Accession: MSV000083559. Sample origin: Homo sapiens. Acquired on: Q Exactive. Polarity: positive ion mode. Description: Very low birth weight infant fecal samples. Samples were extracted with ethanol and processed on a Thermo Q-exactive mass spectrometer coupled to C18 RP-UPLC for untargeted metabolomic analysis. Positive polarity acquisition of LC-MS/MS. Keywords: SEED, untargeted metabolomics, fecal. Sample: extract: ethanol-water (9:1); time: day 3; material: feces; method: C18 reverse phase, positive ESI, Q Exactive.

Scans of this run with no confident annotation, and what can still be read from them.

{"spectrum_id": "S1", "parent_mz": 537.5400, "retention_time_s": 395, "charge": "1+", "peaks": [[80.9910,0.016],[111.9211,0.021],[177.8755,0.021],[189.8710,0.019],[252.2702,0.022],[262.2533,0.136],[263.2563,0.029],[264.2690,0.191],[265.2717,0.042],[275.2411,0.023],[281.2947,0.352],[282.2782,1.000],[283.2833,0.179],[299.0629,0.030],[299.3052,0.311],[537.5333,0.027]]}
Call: Main product ions: 299.3052 C18H39N2O+, 282.2782 C18H36NO+, 281.2947 C18H37N2+, 264.2690 C18H34N+. [M+H]+ of C34H68N2O2; probably N-[2-(hexadecanoylamino)ethyl]hexadecanamide, CCCCCCCCCCCCCCCC(=O)NCCNC(=O)CCCCCCCCCCCCCCC or a near isomer. (p = 0.70).
Chance of each structure for C34H68N2O2 [M+H]+: N-[2-(hexadecanoylamino)ethyl]hexadecanamide, CCCCCCCCCCCCCCCC(=O)NCCNC(=O)CCCCCCCCCCCCCCC, p=0.70; none of these, p=0.30

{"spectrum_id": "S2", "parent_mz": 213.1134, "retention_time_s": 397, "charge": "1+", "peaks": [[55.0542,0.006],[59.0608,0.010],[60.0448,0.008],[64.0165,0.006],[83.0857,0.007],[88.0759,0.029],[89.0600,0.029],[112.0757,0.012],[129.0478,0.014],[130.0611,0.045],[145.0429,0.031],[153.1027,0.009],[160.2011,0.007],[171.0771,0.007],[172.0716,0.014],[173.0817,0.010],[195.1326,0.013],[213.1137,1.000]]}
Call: By mass alone: 89.0600 C4H9O2+, 88.0759 C4H10NO+, 83.0857 C6H11+, 60.0448 C2H6NO+, 59.0608 C2H7N2+. Formula: undetermined. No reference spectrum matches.

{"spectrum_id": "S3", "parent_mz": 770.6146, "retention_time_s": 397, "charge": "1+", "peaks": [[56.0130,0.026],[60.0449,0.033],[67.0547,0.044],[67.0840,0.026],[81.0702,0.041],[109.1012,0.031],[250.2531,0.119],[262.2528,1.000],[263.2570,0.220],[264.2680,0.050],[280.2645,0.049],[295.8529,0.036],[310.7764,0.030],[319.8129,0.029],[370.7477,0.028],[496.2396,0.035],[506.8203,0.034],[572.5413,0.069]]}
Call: C44H84NO9+; most likely C44H83NO9 as [M+H]+. No structure assigned. (p = 0.89)

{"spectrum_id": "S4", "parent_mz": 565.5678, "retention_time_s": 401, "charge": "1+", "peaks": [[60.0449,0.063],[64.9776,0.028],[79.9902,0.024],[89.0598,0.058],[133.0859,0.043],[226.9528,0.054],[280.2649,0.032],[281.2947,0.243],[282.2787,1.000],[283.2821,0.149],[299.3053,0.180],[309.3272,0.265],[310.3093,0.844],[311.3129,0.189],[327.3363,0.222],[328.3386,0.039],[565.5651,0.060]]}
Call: [M+H]+ of C36H72N2O2; probably N-[2-(hexadecanoylamino)ethyl]octadecanamide, CCCCCCCCCCCCCCCCCC(=O)NCCNC(=O)CCCCCCCCCCCCCCC or a near isomer. Class: Fatty Acyls. (p = 0.73).
Chance of each structure for C36H72N2O2 [M+H]+: N-[2-(hexadecanoylamino)ethyl]octadecanamide, CCCCCCCCCCCCCCCCCC(=O)NCCNC(=O)CCCCCCCCCCCCCCC, p=0.73; none of these, p=0.27

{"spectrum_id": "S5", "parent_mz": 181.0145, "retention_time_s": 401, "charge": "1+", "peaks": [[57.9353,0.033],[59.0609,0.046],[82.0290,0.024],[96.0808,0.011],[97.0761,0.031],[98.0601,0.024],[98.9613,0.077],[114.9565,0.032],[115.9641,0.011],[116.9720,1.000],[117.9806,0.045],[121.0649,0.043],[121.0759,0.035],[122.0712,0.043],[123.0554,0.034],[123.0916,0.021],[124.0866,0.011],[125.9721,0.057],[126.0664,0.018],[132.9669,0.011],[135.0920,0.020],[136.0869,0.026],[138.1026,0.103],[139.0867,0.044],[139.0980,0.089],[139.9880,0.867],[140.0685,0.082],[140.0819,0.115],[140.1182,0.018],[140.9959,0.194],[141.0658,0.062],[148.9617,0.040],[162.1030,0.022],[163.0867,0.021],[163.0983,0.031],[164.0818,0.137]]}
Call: Reads as nickel adduct ion (NiC6H9N3+). (p = 0.54)

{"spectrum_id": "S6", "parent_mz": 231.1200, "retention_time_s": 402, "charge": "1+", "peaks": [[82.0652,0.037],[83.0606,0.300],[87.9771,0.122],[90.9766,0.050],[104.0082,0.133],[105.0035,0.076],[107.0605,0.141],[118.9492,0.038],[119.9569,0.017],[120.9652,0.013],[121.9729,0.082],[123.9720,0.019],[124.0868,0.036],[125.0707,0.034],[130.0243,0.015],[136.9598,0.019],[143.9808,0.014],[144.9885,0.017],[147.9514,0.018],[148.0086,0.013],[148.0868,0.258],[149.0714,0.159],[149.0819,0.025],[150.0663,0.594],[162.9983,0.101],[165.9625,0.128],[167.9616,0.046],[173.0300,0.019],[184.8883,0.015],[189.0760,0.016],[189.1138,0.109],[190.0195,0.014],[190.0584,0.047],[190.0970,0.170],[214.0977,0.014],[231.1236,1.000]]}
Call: By mass alone: 107.0605 C6H7N2+, 83.0606 C4H7N2+, 82.0652 C5H8N+. Formula: undetermined. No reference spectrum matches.

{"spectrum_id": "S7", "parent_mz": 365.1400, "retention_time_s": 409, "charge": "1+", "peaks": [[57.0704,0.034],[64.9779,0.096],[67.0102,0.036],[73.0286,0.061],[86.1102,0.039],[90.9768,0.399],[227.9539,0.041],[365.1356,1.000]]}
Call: By mass alone: 73.0286 C3H5O2+, 57.0704 C4H9+. Formula: undetermined. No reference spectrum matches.

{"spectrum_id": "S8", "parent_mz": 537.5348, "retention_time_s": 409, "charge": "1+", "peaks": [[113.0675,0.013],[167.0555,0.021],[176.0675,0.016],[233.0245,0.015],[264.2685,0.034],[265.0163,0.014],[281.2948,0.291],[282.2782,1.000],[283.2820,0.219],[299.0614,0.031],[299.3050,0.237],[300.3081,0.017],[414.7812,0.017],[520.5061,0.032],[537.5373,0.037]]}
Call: Tentatively N-[2-(hexadecanoylamino)ethyl]hexadecanamide, CCCCCCCCCCCCCCCC(=O)NCCNC(=O)CCCCCCCCCCCCCCC or a related isomer (C34H68N2O2, [M+H]+). (p = 0.68).
Chance of each structure for C34H68N2O2 [M+H]+: N-[2-(hexadecanoylamino)ethyl]hexadecanamide, CCCCCCCCCCCCCCCC(=O)NCCNC(=O)CCCCCCCCCCCCCCC, p=0.68; none of these, p=0.32

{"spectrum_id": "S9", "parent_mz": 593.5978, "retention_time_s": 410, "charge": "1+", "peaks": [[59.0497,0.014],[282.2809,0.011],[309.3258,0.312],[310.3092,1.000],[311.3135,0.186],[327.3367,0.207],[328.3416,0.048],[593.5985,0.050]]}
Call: Fragment formulas: 327.3367 C20H43N2O+, 310.3092 C20H40NO+, 309.3258 C20H41N2+. [M+H]+ of C38H76N2O2; probably CCCCCCCCCCCCCCCCCC(=O)NCCNC(=O)CCCCCCCCCCCCCCCCC or a near isomer. (p = 0.75).
Chance of each structure for C38H76N2O2 [M+H]+: CCCCCCCCCCCCCCCCCC(=O)NCCNC(=O)CCCCCCCCCCCCCCCCC, p=0.75; none of these, p=0.25

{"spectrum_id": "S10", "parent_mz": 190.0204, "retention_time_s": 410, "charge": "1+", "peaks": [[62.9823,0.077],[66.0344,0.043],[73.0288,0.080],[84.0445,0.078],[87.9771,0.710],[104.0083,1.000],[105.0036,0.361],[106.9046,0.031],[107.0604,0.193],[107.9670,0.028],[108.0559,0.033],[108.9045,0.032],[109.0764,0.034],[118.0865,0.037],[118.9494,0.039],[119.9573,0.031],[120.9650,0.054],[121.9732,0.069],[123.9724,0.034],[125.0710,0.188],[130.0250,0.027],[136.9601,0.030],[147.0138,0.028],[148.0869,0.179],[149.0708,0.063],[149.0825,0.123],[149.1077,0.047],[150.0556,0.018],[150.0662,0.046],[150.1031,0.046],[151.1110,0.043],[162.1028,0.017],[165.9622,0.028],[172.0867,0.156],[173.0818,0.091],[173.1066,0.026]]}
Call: Formula: undetermined. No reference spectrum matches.

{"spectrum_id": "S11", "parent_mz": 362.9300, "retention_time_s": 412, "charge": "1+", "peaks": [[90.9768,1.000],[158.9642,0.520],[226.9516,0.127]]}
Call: Reads as salt cluster ion (C2H9O10SNa6+). (p = 0.97)

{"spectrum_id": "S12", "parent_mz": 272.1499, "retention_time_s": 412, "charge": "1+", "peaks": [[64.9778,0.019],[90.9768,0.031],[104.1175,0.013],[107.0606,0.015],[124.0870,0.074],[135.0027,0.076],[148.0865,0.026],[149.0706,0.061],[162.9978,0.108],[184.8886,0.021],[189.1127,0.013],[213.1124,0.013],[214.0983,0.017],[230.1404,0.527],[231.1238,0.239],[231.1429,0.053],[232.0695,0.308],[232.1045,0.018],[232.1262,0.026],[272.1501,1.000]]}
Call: Neutral losses: C2H2O to 230.1404. Ion formula probably C14H18N5O+. Another ion of the same compound would help confirm this. (p = 0.72)

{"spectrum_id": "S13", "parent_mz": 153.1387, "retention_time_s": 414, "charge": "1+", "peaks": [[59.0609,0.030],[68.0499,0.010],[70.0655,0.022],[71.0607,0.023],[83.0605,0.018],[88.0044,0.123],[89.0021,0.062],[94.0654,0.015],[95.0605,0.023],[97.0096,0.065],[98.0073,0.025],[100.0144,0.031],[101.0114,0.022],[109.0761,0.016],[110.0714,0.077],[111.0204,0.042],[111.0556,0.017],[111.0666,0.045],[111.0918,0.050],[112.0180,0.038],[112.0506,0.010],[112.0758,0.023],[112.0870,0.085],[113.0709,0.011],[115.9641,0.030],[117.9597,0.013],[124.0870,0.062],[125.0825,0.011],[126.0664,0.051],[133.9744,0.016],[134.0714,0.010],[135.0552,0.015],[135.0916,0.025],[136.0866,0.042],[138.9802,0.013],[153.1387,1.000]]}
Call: Neutral losses: C3H6 to 111.0918, C3H9N to 94.0654. Ion formula probably C9H17N2+. This scan alone may not settle the call.

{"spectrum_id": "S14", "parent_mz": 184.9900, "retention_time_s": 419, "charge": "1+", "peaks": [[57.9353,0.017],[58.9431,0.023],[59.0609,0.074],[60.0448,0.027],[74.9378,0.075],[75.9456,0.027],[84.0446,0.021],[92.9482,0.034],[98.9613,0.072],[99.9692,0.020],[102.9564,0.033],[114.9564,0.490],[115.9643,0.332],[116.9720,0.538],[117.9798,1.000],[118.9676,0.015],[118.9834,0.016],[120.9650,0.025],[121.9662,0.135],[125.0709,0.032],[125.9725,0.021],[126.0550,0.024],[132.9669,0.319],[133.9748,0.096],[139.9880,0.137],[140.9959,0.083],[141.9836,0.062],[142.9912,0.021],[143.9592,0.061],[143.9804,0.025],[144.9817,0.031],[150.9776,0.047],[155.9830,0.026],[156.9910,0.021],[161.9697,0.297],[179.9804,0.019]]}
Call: Reads as inorganic or metal-containing ion. (p = 0.80)

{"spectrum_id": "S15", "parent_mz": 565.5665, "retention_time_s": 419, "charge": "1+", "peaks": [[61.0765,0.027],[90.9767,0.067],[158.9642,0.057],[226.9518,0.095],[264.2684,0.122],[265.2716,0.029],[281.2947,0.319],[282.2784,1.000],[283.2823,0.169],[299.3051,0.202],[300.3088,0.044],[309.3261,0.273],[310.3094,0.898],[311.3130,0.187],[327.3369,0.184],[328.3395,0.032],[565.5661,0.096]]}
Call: Main product ions: 310.3094 C20H40NO+, 282.2784 C18H36NO+. [M+H]+ of C36H72N2O2; probably N-[2-(hexadecanoylamino)ethyl]octadecanamide, CCCCCCCCCCCCCCCCCC(=O)NCCNC(=O)CCCCCCCCCCCCCCC or a near isomer. (p = 0.73).
Chance of each structure for C36H72N2O2 [M+H]+: N-[2-(hexadecanoylamino)ethyl]octadecanamide, CCCCCCCCCCCCCCCCCC(=O)NCCNC(=O)CCCCCCCCCCCCCCC, p=0.73; none of these, p=0.27
